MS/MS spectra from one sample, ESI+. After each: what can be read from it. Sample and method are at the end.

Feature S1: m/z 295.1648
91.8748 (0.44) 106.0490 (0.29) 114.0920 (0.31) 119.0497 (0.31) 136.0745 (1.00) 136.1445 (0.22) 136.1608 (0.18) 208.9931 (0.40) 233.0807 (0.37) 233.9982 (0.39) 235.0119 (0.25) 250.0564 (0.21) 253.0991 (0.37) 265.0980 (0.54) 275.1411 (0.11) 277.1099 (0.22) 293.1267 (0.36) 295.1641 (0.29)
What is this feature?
Composition C15H23N2O4+; not identified further. A better scan would help confirm this. Much of the strong signal is not assigned to this ion. Eluted at 135 s.

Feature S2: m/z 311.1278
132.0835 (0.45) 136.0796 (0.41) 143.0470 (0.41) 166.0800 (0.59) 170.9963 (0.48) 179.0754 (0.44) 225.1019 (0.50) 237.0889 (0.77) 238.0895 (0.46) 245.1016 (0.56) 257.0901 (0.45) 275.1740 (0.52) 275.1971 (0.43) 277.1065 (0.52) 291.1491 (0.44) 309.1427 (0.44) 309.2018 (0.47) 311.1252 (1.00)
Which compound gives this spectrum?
Tentative composition C19H19O4+. Another ion of the same compound would help confirm this. Much of the strong signal is not assigned to this ion. Eluted at 189 s.

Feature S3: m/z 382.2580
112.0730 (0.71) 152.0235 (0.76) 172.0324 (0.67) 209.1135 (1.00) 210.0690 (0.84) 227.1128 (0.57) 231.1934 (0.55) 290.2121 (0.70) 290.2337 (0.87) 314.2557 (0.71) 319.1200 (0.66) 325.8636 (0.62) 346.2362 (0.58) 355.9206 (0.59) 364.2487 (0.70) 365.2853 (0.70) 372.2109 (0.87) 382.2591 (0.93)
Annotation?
Neutral losses: H2O to 364.2487, 2 H2O to 346.2362. Eluted at 219 s.

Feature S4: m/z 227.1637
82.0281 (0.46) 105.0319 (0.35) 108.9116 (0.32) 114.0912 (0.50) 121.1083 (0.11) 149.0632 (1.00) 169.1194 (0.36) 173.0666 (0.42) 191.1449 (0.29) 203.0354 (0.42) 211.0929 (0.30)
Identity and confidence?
Tentative composition C11H24NaO3+. Another ion of the same compound would help confirm this. Much of the strong signal is not assigned to this ion. Eluted at 276 s.

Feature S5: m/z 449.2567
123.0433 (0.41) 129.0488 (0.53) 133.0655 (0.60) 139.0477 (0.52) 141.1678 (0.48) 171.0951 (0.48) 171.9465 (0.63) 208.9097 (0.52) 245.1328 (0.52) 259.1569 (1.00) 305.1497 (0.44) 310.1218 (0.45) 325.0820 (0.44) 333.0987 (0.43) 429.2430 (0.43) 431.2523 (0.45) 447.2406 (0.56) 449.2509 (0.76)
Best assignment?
Tentative composition C20H42NaO7S+. The call may need more than this one scan. Eluted at 279 s.

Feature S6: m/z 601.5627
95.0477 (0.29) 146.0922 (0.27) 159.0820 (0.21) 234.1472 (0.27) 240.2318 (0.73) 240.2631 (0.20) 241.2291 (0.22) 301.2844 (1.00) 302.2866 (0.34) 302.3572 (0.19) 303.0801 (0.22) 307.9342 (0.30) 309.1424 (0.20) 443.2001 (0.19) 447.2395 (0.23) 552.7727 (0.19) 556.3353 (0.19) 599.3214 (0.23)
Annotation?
Tentative composition C34H73N4O4+. A better scan would help confirm this. Much of the strong signal is not assigned to this ion. Eluted at 290 s.

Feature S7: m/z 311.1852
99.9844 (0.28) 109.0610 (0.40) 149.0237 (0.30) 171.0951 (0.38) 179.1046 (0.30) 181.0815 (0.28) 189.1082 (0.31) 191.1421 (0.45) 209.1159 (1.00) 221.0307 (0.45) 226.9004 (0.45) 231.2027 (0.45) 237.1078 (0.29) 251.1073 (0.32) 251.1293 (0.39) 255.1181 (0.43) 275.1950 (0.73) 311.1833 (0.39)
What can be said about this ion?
Tentative composition C17H27O5+. The call may need more than this one scan. Much of the strong signal is not assigned to this ion. Eluted at 301 s.

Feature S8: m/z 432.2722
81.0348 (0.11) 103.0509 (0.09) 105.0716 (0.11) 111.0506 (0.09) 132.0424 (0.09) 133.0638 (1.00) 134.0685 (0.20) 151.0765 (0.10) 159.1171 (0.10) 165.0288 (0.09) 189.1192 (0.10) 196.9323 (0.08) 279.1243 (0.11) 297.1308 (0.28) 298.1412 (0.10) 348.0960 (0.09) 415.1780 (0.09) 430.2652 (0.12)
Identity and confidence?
Fragments with one fitting formula: 159.1171 C12H15+, 81.0348 C5H5O+. Eluted at 305 s.

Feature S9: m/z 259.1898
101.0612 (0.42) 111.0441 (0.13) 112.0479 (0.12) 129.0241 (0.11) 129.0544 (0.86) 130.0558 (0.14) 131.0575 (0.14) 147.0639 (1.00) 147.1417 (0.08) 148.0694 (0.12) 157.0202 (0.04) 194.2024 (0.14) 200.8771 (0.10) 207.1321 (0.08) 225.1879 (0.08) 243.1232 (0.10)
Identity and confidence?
C14H27O4+; most likely C14H26O4 as [M+H]+. No structure assigned. A better scan would help confirm this. Eluted at 346 s.
Assigned peaks: 111.0441 C6H7O2+ | 129.0544 C6H9O3+ | 147.0639 C6H11O4+
Possible structures for C14H26O4 [M+H]+ (probability): Mono(2-ethylhexyl) adipate, CCCCC(CC)COC(=O)CCCCC(=O)O 15% | Diisobutyl adipate, CC(C)COC(=O)CCCCC(=O)OCC(C)C 5% | something else 80%

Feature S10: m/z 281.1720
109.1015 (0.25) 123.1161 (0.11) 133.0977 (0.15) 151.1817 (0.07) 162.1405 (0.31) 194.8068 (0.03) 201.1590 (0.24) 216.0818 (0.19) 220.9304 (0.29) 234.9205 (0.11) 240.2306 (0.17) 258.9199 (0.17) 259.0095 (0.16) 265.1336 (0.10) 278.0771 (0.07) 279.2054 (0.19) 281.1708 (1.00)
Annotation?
Composition C14H26NaO4+; not identified further. Another ion of the same compound would help confirm this. Eluted at 347 s.

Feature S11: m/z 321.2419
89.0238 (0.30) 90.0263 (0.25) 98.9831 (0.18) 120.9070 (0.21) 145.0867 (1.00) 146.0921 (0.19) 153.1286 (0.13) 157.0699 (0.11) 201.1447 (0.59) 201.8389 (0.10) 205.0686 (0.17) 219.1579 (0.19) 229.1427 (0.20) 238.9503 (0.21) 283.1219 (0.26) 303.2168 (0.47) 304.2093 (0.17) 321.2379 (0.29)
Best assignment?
Tentative composition C18H34NaO3+. Another ion of the same compound would help confirm this. Much of the strong signal is not assigned to this ion. Eluted at 417 s.

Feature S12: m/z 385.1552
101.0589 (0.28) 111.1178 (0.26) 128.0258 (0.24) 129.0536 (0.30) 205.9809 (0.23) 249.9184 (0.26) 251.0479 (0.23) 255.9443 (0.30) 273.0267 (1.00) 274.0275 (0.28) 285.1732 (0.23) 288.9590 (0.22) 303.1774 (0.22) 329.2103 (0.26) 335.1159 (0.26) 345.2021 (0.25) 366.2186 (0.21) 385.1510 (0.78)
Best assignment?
Tentative composition C20H27NaO4P+. A better scan would help confirm this. Eluted at 432 s.

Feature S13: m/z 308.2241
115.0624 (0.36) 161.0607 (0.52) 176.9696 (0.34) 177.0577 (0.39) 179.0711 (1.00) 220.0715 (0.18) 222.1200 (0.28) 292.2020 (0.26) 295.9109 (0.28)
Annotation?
Tentative composition C18H30NO3+. Another ion of the same compound would help confirm this. Eluted at 446 s.
Assigned peaks: 161.0607 C10H9O2+ | 179.0711 C10H11O3+

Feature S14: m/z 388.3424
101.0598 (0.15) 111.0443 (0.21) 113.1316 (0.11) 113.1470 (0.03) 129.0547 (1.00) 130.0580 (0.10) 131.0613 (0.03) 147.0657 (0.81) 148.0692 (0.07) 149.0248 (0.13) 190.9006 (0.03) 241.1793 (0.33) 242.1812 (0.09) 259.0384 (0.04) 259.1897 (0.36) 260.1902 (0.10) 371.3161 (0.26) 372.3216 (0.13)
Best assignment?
[M+NH4]+ of C22H42O4, probably Di(2-ethylhexyl) adipate, CCCCC(CC)COC(=O)CCCCC(=O)OCC(CC)CCCC. Eluted at 521 s.
Assigned peaks: 101.0598 C5H9O2+ | 111.0443 C6H7O2+ | 113.1316 C8H17+ | 129.0547 C6H9O3+ | 147.0657 C6H11O4+ | 259.1897 C14H27O4+ | 371.3161 C22H43O4+ (loss of NH3)
Possible structures for C22H42O4 [M+NH4]+ (probability): Di(2-ethylhexyl) adipate, CCCCC(CC)COC(=O)CCCCC(=O)OCC(CC)CCCC 71% | Dioctyl adipate, CCCCCCCCOC(=O)CCCCC(=O)OCCCCCCCC 13% | bis(6-methylheptyl) hexanedioate, CC(C)CCCCCOC(=O)CCCCC(=O)OCCCCCC(C)C 3% | bis(2,2,4-trimethylpentyl) hexanedioate, CC(C)CC(C)(C)COC(=O)CCCCC(=O)OCC(C)(C)CC(C)C 3% | something else 10%

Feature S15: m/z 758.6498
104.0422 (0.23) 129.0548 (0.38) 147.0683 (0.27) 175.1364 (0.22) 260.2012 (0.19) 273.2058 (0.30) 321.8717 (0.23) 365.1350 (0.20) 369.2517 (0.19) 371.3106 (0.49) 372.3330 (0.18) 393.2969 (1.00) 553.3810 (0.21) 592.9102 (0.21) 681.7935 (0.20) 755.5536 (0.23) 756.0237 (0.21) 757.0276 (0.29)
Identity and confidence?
Composition C44H88NO8+; not identified further. Another ion of the same compound would help confirm this. Much of the strong signal is not assigned to this ion. Eluted at 522 s.

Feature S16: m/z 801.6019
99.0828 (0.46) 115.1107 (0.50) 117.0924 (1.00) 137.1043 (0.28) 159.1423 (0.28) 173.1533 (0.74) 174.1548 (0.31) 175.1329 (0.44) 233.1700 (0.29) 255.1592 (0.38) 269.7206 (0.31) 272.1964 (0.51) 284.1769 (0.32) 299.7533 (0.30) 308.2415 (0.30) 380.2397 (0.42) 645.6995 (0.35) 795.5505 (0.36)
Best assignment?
No annotation. Eluted at 566 s.

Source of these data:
Organism or sample type: Homo sapiens
Mass spectrometer: maXis
This injection: time: week 5.5; clinical group: healthy; method: C18 positive ESI, maXis Q-TOF; treatment: common beauty products applied; material: skin swab, Foot
Data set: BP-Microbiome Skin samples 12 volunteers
